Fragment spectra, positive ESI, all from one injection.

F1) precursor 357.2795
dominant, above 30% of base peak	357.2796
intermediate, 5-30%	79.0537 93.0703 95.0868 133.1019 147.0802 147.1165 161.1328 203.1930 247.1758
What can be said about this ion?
The ion is C24H37O2+. Observed at 387 s.

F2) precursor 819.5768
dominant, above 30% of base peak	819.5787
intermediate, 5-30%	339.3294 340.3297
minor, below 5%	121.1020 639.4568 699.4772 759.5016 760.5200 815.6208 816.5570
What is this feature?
Tentative composition C42H84NaO13+. This ion alone may not settle the call. Observed at 421 s.

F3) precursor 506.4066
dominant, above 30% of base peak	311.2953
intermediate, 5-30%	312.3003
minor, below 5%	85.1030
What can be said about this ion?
Likely formula C27H52O7 ([M+NH4]+, ion C27H56NO7+). Confidence 0.75. Observed at 439 s.
Peak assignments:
  311.2953 C20H39O2+ loss of C7H17NO5
Structure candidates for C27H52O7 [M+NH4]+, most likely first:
  0.22 CCCCCCCCCCCCCCCCCC(=O)OCCOCCOCCOCCC(=O)O
  0.03 CCCCCCCCCCCCCCCCCC(=O)OCCOCCOCCOCCOC=O (in silico)
  0.75 not listed

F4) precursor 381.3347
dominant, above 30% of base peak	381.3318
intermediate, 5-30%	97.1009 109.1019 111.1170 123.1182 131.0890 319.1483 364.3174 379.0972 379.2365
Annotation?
The ion is C22H46NaO3+. This ion alone may not settle the call. Observed at 455 s.

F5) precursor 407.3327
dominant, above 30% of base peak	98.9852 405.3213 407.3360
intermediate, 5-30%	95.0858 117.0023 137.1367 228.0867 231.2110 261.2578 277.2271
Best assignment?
Small ions: 95.0858 C7H11+. Observed at 458 s.

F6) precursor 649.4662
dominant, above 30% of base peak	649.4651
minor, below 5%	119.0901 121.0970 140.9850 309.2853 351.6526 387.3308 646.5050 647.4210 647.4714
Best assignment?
Small ions: 121.0970 C4H13N2O2+. Observed at 466 s.

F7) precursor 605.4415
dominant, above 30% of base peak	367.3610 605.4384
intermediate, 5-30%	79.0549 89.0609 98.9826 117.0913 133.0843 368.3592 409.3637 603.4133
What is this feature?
Small ions: 117.0913 C6H13O2+, 79.0549 C6H7+. Observed at 476 s.

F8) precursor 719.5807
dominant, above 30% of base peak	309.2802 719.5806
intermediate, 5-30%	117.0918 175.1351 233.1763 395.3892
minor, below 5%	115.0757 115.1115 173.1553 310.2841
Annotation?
Small ions: 117.0918 C6H13O2+, 115.0757 C6H11O2+. Observed at 504 s.

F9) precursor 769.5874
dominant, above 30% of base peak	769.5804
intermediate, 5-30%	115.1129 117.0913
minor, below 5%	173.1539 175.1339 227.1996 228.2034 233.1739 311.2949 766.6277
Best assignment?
Small ions: 173.1539 C10H21O2+, 117.0913 C6H13O2+. Observed at 521 s.

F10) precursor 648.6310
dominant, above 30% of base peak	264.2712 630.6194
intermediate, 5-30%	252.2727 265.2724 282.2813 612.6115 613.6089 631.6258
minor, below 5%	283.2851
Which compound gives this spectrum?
The ion is C42H82NO3+. A better scan would help confirm this. Some main peaks are unassigned, so the spectrum may be mixed. Observed at 596 s.

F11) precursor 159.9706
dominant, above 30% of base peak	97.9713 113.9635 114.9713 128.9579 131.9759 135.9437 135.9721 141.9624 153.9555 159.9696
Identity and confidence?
Reads as inorganic or metal-containing ion. Confidence 0.80. Observed at 757 s.

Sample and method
Sample origin: Homo sapiens
MS platform: maXis
Material: feces (swab extract)
Extract: 90% ethanol
Data set: AMG 500 09202016
